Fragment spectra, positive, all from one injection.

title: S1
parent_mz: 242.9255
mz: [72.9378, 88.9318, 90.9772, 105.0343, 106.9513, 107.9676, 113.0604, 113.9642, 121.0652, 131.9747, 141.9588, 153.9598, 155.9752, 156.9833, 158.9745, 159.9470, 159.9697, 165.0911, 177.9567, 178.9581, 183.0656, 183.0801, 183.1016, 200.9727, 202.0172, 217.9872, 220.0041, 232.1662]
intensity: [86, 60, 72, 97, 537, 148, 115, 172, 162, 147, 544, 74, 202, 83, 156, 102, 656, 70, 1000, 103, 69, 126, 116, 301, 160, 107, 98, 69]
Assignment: Likely inorganic or metal-containing ion. RT 42.4 min. CE 30.

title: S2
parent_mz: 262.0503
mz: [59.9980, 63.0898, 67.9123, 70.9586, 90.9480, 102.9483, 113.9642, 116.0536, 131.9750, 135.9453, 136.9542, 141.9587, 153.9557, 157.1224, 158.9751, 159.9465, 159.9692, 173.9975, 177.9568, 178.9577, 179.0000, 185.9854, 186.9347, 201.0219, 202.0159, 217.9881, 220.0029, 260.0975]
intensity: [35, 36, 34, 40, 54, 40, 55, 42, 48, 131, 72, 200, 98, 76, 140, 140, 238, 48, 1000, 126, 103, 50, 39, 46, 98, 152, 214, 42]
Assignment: Probably not a sample metabolite as such: iron adduct ion, FeC9H18O5+. RT 42.4 min. CE 30.

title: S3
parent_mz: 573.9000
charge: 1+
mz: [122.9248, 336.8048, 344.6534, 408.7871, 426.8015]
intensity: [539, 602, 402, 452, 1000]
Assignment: Likely inorganic or metal-containing ion. RT 42.4 min. CE 30.

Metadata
Study organism: Reticulitermes speratus
MS platform: Q Exactive
Sample: organism: Reticulitermes speratus; isolate: KF_MT548; tissue: King food
